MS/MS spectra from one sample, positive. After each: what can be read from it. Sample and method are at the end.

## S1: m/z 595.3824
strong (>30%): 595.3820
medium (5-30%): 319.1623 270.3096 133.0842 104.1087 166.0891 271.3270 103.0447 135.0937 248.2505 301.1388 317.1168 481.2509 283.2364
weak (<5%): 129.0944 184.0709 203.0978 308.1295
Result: Ion formula probably C31H56NaO9+. Another ion of the same compound would help confirm this. tR 7.1 min.

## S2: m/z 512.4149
strong (>30%): 133.0847 [C6H13O3+]
medium (5-30%): 177.1114 [C8H17O4+] 184.0735 178.1156 239.1556 327.1979 [C14H31O8+ (loss of C12H27N)] 478.3348 258.2786 [C16H36NO+] 264.2615 368.3240 510.3311 134.0910 135.0836 89.0622 393.1604 328.1958 [C13H30NO8+ (loss of C13H28)] 294.3093 398.9879
Result: Ion formula probably C26H58NO8+. A better scan would help confirm this. tR 7.1 min.
Candidates for C26H54O8 [M+NH4]+, with the chance of each: 24% Dodecylheptaglycol, CCCCCCCCCCCCOCCOCCOCCOCCOCCOCCOCCO; 4% CCCCCCOCCOCCOCCOCCOCCOCCOCCOCCCCCC; 3% CCCCCCCC(CCCC)OCCOCCOCCOCCOCCOCCOCCO; 69% other

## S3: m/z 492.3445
strong (>30%): 320.3298 [C22H42N+ (loss of C3H9O6P)] 321.3325
medium (5-30%): 338.3400 [C22H44NO+ (loss of C3H7O5P)] 155.0106 [C3H8O5P+] 418.3042 [C22H45NO4P+ (loss of C3H6O2)] 492.3390 [C25H51NO6P+ precursor] 98.1013 355.3232 419.3069 161.1362 282.2806 107.0892 340.3721 252.1561 474.3286 322.3334 156.0743 441.8039
Result: A weak lead: LPE O-20:2, C25H50NO6P, [M+H]+. tR 7.4 min.

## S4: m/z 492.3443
strong (>30%): 320.3299 [C22H42N+ (loss of C3H9O6P)] 155.0099 [C3H8O5P+]
medium (5-30%): 338.3395 [C22H44NO+ (loss of C3H7O5P)] 321.3370 418.3055 [C22H45NO4P+ (loss of C3H6O2)] 419.3129 320.3879 136.9369 98.9814 138.0557 333.2943 193.1184 264.0678 226.2565 235.0202 136.0776 258.2777 [C16H36NO+] 154.9489
Result: Ion formula probably C25H51NO6P+. A better scan would help confirm this. tR 7.4 min.

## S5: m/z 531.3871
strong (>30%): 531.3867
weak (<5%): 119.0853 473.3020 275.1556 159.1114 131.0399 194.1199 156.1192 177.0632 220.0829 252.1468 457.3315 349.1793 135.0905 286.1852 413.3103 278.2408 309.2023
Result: Composition C27H56NaO8+; not identified further. Another ion of the same compound would help confirm this. tR 7.5 min.

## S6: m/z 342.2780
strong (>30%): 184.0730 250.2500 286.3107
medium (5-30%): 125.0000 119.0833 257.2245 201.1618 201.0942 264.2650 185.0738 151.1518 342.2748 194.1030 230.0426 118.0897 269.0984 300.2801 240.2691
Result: Unassigned. tR 7.7 min.

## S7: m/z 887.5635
strong (>30%): 627.5343 [C41H71O4+]
medium (5-30%): 628.5302 629.5574 [C38H78O4P+] 625.5280 341.3019 [C21H41O3+] 630.5510 343.2534 184.0736 109.1085 284.0254 361.2795 749.0272 143.0827 342.3026 176.1497 133.1026 475.2476 [C30H35O5+] 339.2863 [C21H39O3+]
Result: A weak lead: PI 38:4, C47H83O13P, [M+H]+. tR 7.7 min.

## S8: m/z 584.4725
strong (>30%): 133.0861 [C6H13O3+] 177.1104 [C8H17O4+]
medium (5-30%): 286.3116 371.2258 [C16H35O9+] 221.1389 [C10H21O5+] 327.2007 [C14H31O8+] 283.1760 178.1104 134.0877 465.3669 372.2249 305.2399 321.2047 [C19H29O4+] 107.0892 298.3406 104.1093 264.2686 [C18H34N+] 271.1570
Result: Ion formula probably C30H66NO9+. tR 7.8 min.
Candidates for C30H62O9 [M+NH4]+, with the chance of each: 44% CCCCCCCCCCCCCCOCCOCCOCCOCCOCCOCCOCCOCCO; 56% other

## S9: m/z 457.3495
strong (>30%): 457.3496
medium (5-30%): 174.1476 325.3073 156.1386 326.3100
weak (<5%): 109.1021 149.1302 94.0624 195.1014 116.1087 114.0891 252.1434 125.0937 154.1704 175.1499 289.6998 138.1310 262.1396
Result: Mass differences fit C5H8O4 to 325.3073. By mass alone: 156.1386 C9H18NO+. tR 7.9 min.

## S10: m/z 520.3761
strong (>30%): 348.3619 [C24H46N+ (loss of C3H9O6P)] 366.3740 [C24H48NO+ (loss of C3H7O5P)] 349.3632
medium (5-30%): 155.0095 [C3H8O5P+] 502.3661 [C27H53NO5P+ (loss of H2O)] 446.3411 367.3741 98.9848 [H4O4P+] 520.3749 [C27H55NO6P+ precursor] 184.0729 109.1022 142.0264 [C2H9NO4P+] 162.9963 182.1944 366.4375 217.0809 447.3344 95.0870
Result: Probably LPE O-22:2, C27H54NO6P, as [M+H]+. tR 8.1 min.

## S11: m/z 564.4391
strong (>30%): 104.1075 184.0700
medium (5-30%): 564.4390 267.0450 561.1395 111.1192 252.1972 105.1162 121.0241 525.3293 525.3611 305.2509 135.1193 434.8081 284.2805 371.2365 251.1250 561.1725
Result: Ion formula probably C30H63NO6P+. A better scan would help confirm this. Some main peaks are unassigned, so the spectrum may be mixed. tR 8.2 min.

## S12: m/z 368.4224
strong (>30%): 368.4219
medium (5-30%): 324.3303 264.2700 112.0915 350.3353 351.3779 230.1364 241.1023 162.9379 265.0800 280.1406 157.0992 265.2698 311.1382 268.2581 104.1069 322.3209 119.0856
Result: Ion formula probably C25H54N+. A better scan would help confirm this. tR 8.9 min.

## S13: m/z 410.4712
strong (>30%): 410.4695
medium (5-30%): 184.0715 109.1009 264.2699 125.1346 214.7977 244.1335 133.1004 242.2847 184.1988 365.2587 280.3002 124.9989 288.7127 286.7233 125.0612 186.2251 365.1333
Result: By mass alone: 133.1004 C10H13+, 109.1009 C8H13+. tR 9.2 min.

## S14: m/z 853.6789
strong (>30%): 184.0718
medium (5-30%): 851.6478 185.0744 794.6038 [C46H85NO7P+ (loss of C3H9N)] 251.2561 264.2780 853.6830 [C49H94N2O7P+ precursor] 733.5700 268.2613 [C17H34NO+] 347.3020 186.0787 849.6476 667.5762 591.5319 834.6345 569.5529 649.5735 659.4550
Result: Ion formula probably C49H94N2O7P+. tR 9.4 min.

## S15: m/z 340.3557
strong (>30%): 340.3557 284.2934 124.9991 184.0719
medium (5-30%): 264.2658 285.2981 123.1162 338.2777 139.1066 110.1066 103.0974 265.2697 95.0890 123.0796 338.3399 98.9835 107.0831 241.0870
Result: Mass differences fit C4H8 to 284.2934. By mass alone: 123.1162 C9H15+, 103.0974 C3H11N4+. tR 9.5 min.

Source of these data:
Source: Homo sapiens
Acquired on: maXis
Material: cystic fibrosis sputum
Treatment: uncultured sputum
Clinical group: cystic fibrosis
Data set: WinCF pH Experiment Dec 2015
